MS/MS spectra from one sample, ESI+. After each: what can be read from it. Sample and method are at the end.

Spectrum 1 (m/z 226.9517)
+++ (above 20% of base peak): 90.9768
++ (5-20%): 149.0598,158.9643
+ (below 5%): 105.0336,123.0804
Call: Reads as salt cluster ion (C3HO4F3Na3+). Confidence 0.97. Elutes at 2.5 min.

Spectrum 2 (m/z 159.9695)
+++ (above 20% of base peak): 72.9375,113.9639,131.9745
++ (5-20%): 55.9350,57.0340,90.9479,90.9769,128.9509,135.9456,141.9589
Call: Reads as inorganic or metal-containing ion. Confidence 0.80. Elutes at 2.7 min.

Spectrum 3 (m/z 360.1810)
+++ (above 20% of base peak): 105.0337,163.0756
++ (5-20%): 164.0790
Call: Tentatively Di(propylene glycol) dibenzoate, CC(COCC(C)OC(=O)c1ccccc1)OC(=O)c1ccccc1 (C20H22O5, [M+NH4]+). Likely class: Benzene and substituted derivatives. Confidence 0.63. Elutes at 2.7 min.
Ranked candidates for C20H22O5 [M+NH4]+: 63% Di(propylene glycol) dibenzoate, CC(COCC(C)OC(=O)c1ccccc1)OC(=O)c1ccccc1 | 14% 2-(2-benzoyloxypropoxy)propyl benzoate, CC(COC(=O)c1ccccc1)OCC(C)OC(=O)c1ccccc1 | 6% 2-(1-benzoyloxypropan-2-yloxy)propyl benzoate, CC(COC(=O)c1ccccc1)OC(C)COC(=O)c1ccccc1 | 4% 3-(3-benzoyloxypropoxy)propyl benzoate, O=C(OCCCOCCCOC(=O)c1ccccc1)c1ccccc1 | 13% not listed
Annotated peaks: 105.0337 C7H5O+ | 163.0756 C10H11O2+

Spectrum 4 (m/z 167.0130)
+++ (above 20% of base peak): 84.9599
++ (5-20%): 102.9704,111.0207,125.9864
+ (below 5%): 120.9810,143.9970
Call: Reads as inorganic or metal-containing ion. Confidence 0.80. Elutes at 2.6 min.

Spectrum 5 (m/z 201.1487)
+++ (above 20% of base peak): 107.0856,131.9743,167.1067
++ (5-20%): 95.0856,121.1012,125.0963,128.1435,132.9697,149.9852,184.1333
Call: Ion C11H21O3+, likely [M+H]+ of C11H20O3; structure open. Confidence 0.84. Elutes at 2.6 min.
Annotated peaks: 95.0856 C7H11+ | 107.0856 C8H11+ | 121.1012 C9H13+ | 125.0963 C8H13O+ | 167.1067 C10H15O2+

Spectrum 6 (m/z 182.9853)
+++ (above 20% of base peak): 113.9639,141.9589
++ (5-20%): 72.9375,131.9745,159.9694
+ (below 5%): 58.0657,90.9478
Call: Reads as inorganic or metal-containing ion. Confidence 0.80. Elutes at 2.7 min.

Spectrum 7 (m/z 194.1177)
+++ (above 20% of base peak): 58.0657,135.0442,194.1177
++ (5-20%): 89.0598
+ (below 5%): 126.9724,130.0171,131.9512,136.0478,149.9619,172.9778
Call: Tentative composition C11H16NO2+. Confidence 0.66. Elutes at 2.6 min.
Ranked candidates for C11H16NO2 [M]+: 37% (3-carboxyphenyl)methyl-trimethylazanium, C[N+](C)(C)Cc1cccc(C(=O)O)c1 | 5% (4-carboxyphenyl)methyl-trimethylazanium, C[N+](C)(C)Cc1ccc(C(=O)O)cc1 | 58% not listed
Annotated peaks: 58.0657 C3H8N+ | 135.0442 C8H7O2+ | 194.1177 C11H16NO2+ precursor

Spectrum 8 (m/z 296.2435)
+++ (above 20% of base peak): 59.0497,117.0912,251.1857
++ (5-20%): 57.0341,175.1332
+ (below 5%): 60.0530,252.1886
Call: Ion C14H34NO5+, likely [M+NH4]+ of C14H30O5; structure open. Confidence 0.70. Elutes at 2.6 min.
Ranked candidates for C14H30O5 [M+NH4]+: 27% CCOCC(C)OCC(C)OCC(C)OCC(C)O | 8% 2-[2-[2-(2-ethoxypropoxy)propoxy]propoxy]propan-1-ol, CCOC(C)COC(C)COC(C)COC(C)CO | 3% CCOCCCOCCCOCCCOCCCO (in silico) | 62% not listed
Annotated peaks: 57.0341 C3H5O+ | 59.0497 C3H7O+ | 117.0912 C6H13O2+ | 251.1857 C12H27O5+

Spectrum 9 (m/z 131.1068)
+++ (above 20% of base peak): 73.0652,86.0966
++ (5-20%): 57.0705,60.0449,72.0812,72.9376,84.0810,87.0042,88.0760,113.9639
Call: Fragments with one fitting formula: 88.0760 C4H10NO+, 86.0966 C5H12N+, 84.0810 C5H10N+, 73.0652 C4H9O+, 72.0812 C4H10N+, 60.0449 C2H6NO+, 57.0705 C4H9+. No formula scored well. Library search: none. Elutes at 2.6 min.

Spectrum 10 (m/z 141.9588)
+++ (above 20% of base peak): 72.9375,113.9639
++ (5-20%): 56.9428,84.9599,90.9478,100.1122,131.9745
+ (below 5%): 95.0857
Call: Reads as inorganic or metal-containing ion. Confidence 0.80. Elutes at 2.7 min.

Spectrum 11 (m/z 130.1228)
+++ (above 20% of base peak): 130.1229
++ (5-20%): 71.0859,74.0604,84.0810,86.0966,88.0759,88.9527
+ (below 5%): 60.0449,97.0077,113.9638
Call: Ion C7H16NO+, likely [M+H]+ of C7H15NO; structure open. Confidence 0.98. Elutes at 2.6 min.
Annotated peaks: 60.0449 C2H6NO+ | 71.0859 C5H11+ | 74.0604 C3H8NO+ | 84.0810 C5H10N+ | 86.0966 C5H12N+ | 88.0759 C4H10NO+ | 130.1229 C7H16NO+ precursor

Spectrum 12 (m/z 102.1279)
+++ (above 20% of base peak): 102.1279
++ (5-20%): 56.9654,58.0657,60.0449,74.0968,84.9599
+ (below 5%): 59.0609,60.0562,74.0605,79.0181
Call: Ion C6H16N+, likely [M+H]+ of C6H15N; structure open. Elutes at 2.5 min.

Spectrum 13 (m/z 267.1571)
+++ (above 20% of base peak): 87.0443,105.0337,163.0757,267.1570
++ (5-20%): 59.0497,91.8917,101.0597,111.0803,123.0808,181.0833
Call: Ion C13H24NaO4+, likely [M+Na]+ of C13H24O4; structure open. This ion alone may not settle the call. Confidence 0.82. Elutes at 2.5 min.
Annotated peaks: 59.0497 C3H7O+ | 87.0443 C4H7O2+ | 101.0597 C5H9O2+ | 105.0337 C7H5O+ | 111.0803 C7H11O+ | 123.0808 C8H11O+ | 181.0833 C8H14NaO3+ | 267.1570 C13H24NaO4+ precursor

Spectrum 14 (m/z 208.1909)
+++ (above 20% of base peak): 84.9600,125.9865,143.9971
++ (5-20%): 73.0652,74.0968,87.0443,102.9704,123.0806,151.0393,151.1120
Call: Tentative composition C10H26NO3+. This scan alone may not settle the call. Some main peaks are unassigned, so the spectrum may be mixed. Elutes at 2.7 min.

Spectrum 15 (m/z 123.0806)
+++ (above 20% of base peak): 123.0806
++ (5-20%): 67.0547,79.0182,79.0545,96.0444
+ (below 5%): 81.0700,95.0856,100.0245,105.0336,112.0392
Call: Ion C8H11O+, likely [M+H]+ of C8H10O; structure open. Elutes at 2.5 min.

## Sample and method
Instrument: Q Exactive
Method: C18 positive mode DDA Q Exactive
Run type: blank
Data set: Maternal Infant Mouse Antibiotics
